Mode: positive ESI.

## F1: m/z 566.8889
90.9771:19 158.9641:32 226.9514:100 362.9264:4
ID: Likely inorganic or metal-containing ion. Confidence 0.80. Retention time: 1.8 min.

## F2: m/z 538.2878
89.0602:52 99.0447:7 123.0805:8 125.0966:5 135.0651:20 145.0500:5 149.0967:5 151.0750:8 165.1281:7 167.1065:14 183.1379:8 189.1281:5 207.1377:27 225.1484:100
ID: Tentative composition C24H44NO12+. This scan alone may not settle the call. Confidence 0.70. Retention time: 4.2 min.
Assigned peaks: m/z 89.0602 C4H9O2+; m/z 99.0447 C5H7O2+; m/z 123.0805 C8H11O+; m/z 125.0966 C8H13O+; m/z 135.0651 C5H11O4+; m/z 145.0500 C6H9O4+; m/z 149.0967 C10H13O+; m/z 151.0750 C9H11O2+; m/z 165.1281 C11H17O+; m/z 167.1065 C10H15O2+; m/z 183.1379 C11H19O2+; m/z 189.1281 C13H17O+; m/z 207.1377 C13H19O2+; m/z 225.1484 C13H21O3+

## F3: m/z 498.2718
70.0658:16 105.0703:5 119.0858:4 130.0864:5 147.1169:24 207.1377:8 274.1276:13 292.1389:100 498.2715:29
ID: By mass alone: 147.1169 C11H15+, 130.0864 C6H12NO2+, 70.0658 C4H8N+. Possible markers: 70.0658 (proline immonium). Ranked ion formulas (unconfirmed): C25H40NO9+, score 0.21. Retention time: 3.8 min.

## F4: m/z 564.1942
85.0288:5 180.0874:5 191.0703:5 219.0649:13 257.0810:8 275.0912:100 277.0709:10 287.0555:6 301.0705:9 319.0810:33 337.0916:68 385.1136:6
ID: C23H34NO15+; most likely C23H30O15 as [M+NH4]+. No structure assigned. Confidence 0.74. Retention time: 1.9 min.
Assigned peaks: m/z 85.0288 C4H5O2+; m/z 180.0874 C6H14NO5+; m/z 191.0703 C11H11O3+; m/z 219.0649 C12H11O4+; m/z 257.0810 C15H13O4+; m/z 275.0912 C15H15O5+; m/z 277.0709 C14H13O6+; m/z 287.0555 C15H11O6+; m/z 301.0705 C16H13O6+; m/z 337.0916 C16H17O8+; m/z 385.1136 C17H21O10+ (loss of C6H13NO5)

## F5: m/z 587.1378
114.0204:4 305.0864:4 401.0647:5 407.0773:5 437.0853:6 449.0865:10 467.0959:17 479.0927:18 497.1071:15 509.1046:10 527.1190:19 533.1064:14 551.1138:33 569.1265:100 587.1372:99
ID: [M+Na]+ of C26H28O14; best candidate, uncertain: Schaftoside, O=c1cc(-c2ccc(O)cc2)oc2c(C3OCC(O)C(O)C3O)c(O)c(C3OC(CO)C(O)C(O)C3O)c(O)c12. Likely class: Flavonoids. Confidence 0.61. Retention time: 4.0 min.
Assigned peaks: m/z 305.0864 C12H17O9+; m/z 401.0647 C23H13O7+ (loss of C3H15NaO7); m/z 509.1046 C24H22NaO11+ (loss of C2H6O3); m/z 569.1265 C26H26NaO13+ (loss of H2O); m/z 587.1372 C26H28NaO14+ (precursor)
Possible structures for C26H28O14 [M+Na]+ (probability): Schaftoside, O=c1cc(-c2ccc(O)cc2)oc2c(C3OCC(O)C(O)C3O)c(O)c(C3OC(CO)C(O)C(O)C3O)c(O)c12 (61%); Isoschaftoside, O=c1cc(-c2ccc(O)cc2)oc2c(C3OC(CO)C(O)C(O)C3O)c(O)c(C3OCC(O)C(O)C3O)c(O)c12 (11%); COc1ccc(-c2cc(=O)c3c(O)c(C4OCC(O)C(O)C4O)c(O)c(C4OCC(O)C(O)C4O)c3o2)cc1O (3%); none of these (25%)

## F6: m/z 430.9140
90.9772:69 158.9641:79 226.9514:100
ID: Likely inorganic or metal-containing ion. Confidence 0.80. Retention time: 1.8 min.

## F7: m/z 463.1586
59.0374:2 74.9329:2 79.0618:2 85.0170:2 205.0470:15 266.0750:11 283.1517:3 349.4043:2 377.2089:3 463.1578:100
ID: [M+Na]+ of C21H28O10; best candidate, uncertain: COc1cc(C(O)C(CO)Oc2c(OC)cc(C(O)C(O)CO)cc2OC)ccc1O. This scan alone may not settle the call. Confidence 0.53. Retention time: 3.6 min.
Assigned peaks: m/z 205.0470 C9H10NaO4+; m/z 266.0750 C11H15NaO6+•; m/z 283.1517 C13H24NaO5+ (loss of C8H4O5); m/z 463.1578 C21H28NaO10+ (precursor)
Possible structures for C21H28O10 [M+Na]+ (probability): COc1cc(C(O)C(CO)Oc2c(OC)cc(C(O)C(O)CO)cc2OC)ccc1O (53%); none of these (47%)

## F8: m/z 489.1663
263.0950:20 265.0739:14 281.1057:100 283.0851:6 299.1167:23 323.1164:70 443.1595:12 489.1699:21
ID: Ranked ion formulas (unconfirmed): C27H25N2O7+, score 0.43. Retention time: 3.6 min.

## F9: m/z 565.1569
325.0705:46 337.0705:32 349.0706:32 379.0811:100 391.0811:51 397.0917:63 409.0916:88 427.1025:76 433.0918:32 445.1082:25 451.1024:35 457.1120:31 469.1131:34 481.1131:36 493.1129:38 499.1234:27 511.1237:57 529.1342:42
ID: Ion formula C26H29O14+; adduct and structure open. Confidence 1.00. Retention time: 4.0 min.
Assigned peaks: m/z 325.0705 C18H13O6+; m/z 337.0705 C19H13O6+; m/z 397.0917 C21H17O8+ (loss of C5H12O6); m/z 427.1025 C22H19O9+ (loss of C4H10O5); m/z 433.0918 C24H17O8+ (loss of C2H12O6); m/z 451.1024 C24H19O9+ (loss of C2H10O5); m/z 457.1120 C23H21O10+ (loss of C3H8O4); m/z 469.1131 C24H21O10+ (loss of C2H8O4); m/z 481.1131 C25H21O10+ (loss of CH8O4); m/z 493.1129 C26H21O10+ (loss of H8O4); m/z 499.1234 C25H23O11+ (loss of CH6O3); m/z 511.1237 C26H23O11+ (loss of 3 H2O); m/z 529.1342 C26H25O12+ (loss of 2 H2O)

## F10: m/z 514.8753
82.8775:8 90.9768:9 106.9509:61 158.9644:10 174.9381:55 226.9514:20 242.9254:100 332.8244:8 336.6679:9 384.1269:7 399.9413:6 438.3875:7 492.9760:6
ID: Likely inorganic or metal-containing ion. Confidence 0.80. Retention time: 1.8 min.

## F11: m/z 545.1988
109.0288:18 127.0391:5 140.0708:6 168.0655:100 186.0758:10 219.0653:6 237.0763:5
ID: By mass alone: 140.0708 C7H10NO2+, 109.0288 C6H5O2+. Ranked ion formulas (unconfirmed): C23H33N2O13+, score 0.23. Retention time: 4.0 min.

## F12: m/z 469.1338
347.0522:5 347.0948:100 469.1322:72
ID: C19H26NaO12+; most likely C19H26O12 as [M+Na]+. No structure assigned. This scan alone may not settle the call. Confidence 0.73. Retention time: 3.5 min.
Assigned peaks: m/z 347.0948 C12H20NaO10+ (loss of C7H6O2); m/z 469.1322 C19H26NaO12+ (precursor)

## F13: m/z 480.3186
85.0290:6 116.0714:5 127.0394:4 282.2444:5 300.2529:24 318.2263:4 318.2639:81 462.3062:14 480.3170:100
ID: C23H46NO9+; most likely C23H45NO9 as [M+H]+. No structure assigned. Likely class: Fatty Acyls. Confidence 0.88. Retention time: 4.2 min.
Assigned peaks: m/z 85.0290 C4H5O2+; m/z 116.0714 C5H10NO2+; m/z 127.0394 C6H7O3+; m/z 282.2444 C17H32NO2+ (loss of C6H14O7); m/z 300.2529 C17H34NO3+ (loss of C6H12O6); m/z 318.2263 C16H32NO5+ (loss of C7H14O4); m/z 318.2639 C17H36NO4+ (loss of C6H10O5); m/z 462.3062 C23H44NO8+ (loss of H2O); m/z 480.3170 C23H46NO9+ (precursor)

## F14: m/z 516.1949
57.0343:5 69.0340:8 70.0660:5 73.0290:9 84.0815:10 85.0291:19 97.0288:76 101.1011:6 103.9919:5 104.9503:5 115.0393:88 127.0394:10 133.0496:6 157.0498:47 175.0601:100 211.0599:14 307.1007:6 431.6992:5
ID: Tentative composition C19H34NO15+. Confidence 0.51. Retention time: 1.9 min.
Assigned peaks: m/z 57.0343 C3H5O+; m/z 69.0340 C4H5O+; m/z 73.0290 C3H5O2+; m/z 85.0291 C4H5O2+; m/z 97.0288 C5H5O2+; m/z 115.0393 C5H7O3+; m/z 127.0394 C6H7O3+; m/z 133.0496 C5H9O4+; m/z 157.0498 C7H9O4+; m/z 175.0601 C7H11O5+; m/z 211.0599 C10H11O5+

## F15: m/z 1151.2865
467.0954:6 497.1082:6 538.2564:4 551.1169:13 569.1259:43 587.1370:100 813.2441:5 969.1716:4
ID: Ion formula C52H56NaO28+; adduct and structure open. Much of the strong signal is not assigned to this ion. Retention time: 4.0 min.

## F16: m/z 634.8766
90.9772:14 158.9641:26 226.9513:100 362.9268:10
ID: Likely inorganic or metal-containing ion. Confidence 0.80. Retention time: 1.8 min.

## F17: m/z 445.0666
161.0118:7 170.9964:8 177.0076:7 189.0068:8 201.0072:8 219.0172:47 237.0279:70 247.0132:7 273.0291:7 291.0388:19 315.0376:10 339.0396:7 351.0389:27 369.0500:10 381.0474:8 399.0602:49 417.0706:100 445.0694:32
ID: Likely metal adduct ion. Confidence 0.63. Retention time: 3.1 min.

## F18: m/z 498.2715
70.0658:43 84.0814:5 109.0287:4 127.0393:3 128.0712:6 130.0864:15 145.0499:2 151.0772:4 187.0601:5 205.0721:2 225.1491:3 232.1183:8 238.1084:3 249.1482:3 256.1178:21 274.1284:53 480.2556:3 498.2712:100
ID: Tentative composition C25H40NO9+. This scan alone may not settle the call. Confidence 0.51. Retention time: 4.2 min.
Assigned peaks: m/z 70.0658 C4H8N+; m/z 84.0814 C5H10N+; m/z 109.0287 C6H5O2+; m/z 127.0393 C6H7O3+; m/z 128.0712 C6H10NO2+; m/z 130.0864 C6H12NO2+; m/z 145.0499 C6H9O4+; m/z 187.0601 C8H11O5+; m/z 225.1491 C13H21O3+; m/z 232.1183 C10H18NO5+; m/z 238.1084 C12H16NO4+; m/z 249.1482 C15H21O3+; m/z 256.1178 C12H18NO5+; m/z 274.1284 C12H20NO6+; m/z 498.2712 C25H40NO9+ (precursor)

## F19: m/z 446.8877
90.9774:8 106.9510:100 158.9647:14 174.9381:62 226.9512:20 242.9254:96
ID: Likely inorganic or metal-containing ion. Confidence 0.80. Retention time: 1.8 min.

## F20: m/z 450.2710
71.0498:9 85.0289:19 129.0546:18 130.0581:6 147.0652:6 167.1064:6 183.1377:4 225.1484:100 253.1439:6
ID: C21H40NO9+; most likely C21H36O9 as [M+NH4]+. No structure assigned. This scan alone may not settle the call. Confidence 0.84. Retention time: 4.3 min.
Assigned peaks: m/z 71.0498 C4H7O+; m/z 85.0289 C4H5O2+; m/z 129.0546 C6H9O3+; m/z 147.0652 C6H11O4+; m/z 167.1064 C10H15O2+; m/z 183.1377 C11H19O2+; m/z 225.1484 C13H21O3+
Possible structures for C21H36O9 [M+NH4]+ (probability): Glucosyl (2E,6E,10x)-10,11-dihydroxy-2,6-farnesadienoate, CC(=CC(=O)OC1OC(CO)C(O)C(O)C1O)CCC=C(C)CCC(O)C(C)(C)O (26%); none of these (74%)

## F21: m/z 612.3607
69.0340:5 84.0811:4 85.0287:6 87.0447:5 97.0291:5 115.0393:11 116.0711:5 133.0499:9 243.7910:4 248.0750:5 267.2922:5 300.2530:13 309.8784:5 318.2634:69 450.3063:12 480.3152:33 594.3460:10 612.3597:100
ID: Tentative composition C28H54NO13+. Confidence 0.83. Retention time: 4.1 min.
Assigned peaks: m/z 69.0340 C4H5O+; m/z 84.0811 C5H10N+; m/z 85.0287 C4H5O2+; m/z 87.0447 C4H7O2+; m/z 97.0291 C5H5O2+; m/z 115.0393 C5H7O3+; m/z 116.0711 C5H10NO2+; m/z 133.0499 C5H9O4+; m/z 300.2530 C17H34NO3+; m/z 318.2634 C17H36NO4+; m/z 450.3063 C22H44NO8+ (loss of C6H10O5); m/z 480.3152 C23H46NO9+ (loss of C5H8O4); m/z 594.3460 C28H52NO12+ (loss of H2O); m/z 612.3597 C28H54NO13+ (precursor)

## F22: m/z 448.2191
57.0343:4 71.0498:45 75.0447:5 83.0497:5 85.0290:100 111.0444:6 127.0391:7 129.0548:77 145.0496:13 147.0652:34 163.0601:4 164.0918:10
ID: [M+NH4]+ of C20H30O10; a weak lead is CC1OC(OC2C(O)C(CO)OC(OCCc3ccccc3)C2O)C(O)C(O)C1O or something close to it. Confidence 0.52. Retention time: 4.3 min.
Assigned peaks: m/z 57.0343 C3H5O+; m/z 71.0498 C4H7O+; m/z 75.0447 C3H7O2+; m/z 83.0497 C5H7O+; m/z 85.0290 C4H5O2+; m/z 111.0444 C6H7O2+; m/z 127.0391 C6H7O3+; m/z 129.0548 C6H9O3+; m/z 145.0496 C6H9O4+; m/z 147.0652 C6H11O4+; m/z 163.0601 C6H11O5+; m/z 164.0918 C6H14NO4+
Possible structures for C20H30O10 [M+NH4]+ (probability): 2-Phenylethyl D-rutinoside, CC1OC(OCC2OC(OCCc3ccccc3)C(O)C(O)C2O)C(O)C(O)C1O (30%); CC1OC(OC2C(O)C(CO)OC(OCCc3ccccc3)C2O)C(O)C(O)C1O (5%); CC1OC(OC2C(OCCc3ccccc3)OC(CO)C(O)C2O)C(O)C(O)C1O (4%); none of these (61%)

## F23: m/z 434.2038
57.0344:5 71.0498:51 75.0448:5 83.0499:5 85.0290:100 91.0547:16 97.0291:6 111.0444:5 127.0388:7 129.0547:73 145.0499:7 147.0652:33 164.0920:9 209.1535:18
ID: [M+NH4]+ of C19H28O10; a weak lead is CC1OC(OC2C(OCc3ccccc3)OC(CO)C(O)C2O)C(O)C(O)C1O or something close to it. Confidence 0.52. Retention time: 3.9 min.
Assigned peaks: m/z 57.0344 C3H5O+; m/z 71.0498 C4H7O+; m/z 75.0448 C3H7O2+; m/z 83.0499 C5H7O+; m/z 85.0290 C4H5O2+; m/z 91.0547 C7H7+; m/z 97.0291 C5H5O2+; m/z 111.0444 C6H7O2+; m/z 127.0388 C6H7O3+; m/z 129.0547 C6H9O3+; m/z 145.0499 C6H9O4+; m/z 147.0652 C6H11O4+; m/z 164.0920 C6H14NO4+; m/z 209.1535 C13H21O2+
Possible structures for C19H28O10 [M+NH4]+ (probability): hydrangeifolin I, CC1OC(OCC2OC(OCc3ccccc3)C(O)C(O)C2O)C(O)C(O)C1O (15%); CC1OC(OC2C(OCc3ccccc3)OC(CO)C(O)C2O)C(O)C(O)C1O (12%); none of these (73%)

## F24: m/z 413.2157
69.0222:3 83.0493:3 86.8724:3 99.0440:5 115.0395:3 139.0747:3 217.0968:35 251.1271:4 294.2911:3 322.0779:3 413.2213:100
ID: By mass alone: 115.0395 C5H7O3+, 83.0493 C5H7O+. Retention time: 4.2 min.

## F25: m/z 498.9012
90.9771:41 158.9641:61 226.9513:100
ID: Likely salt cluster ion: C7H3O10F6Na6+. Confidence 0.96. Retention time: 1.8 min.

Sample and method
Organism: Beaucarnea recurvata
Acquired on: Orbitrap Fusion
Material: leaf
Setting: botanical garden, adult live plants
Dataset: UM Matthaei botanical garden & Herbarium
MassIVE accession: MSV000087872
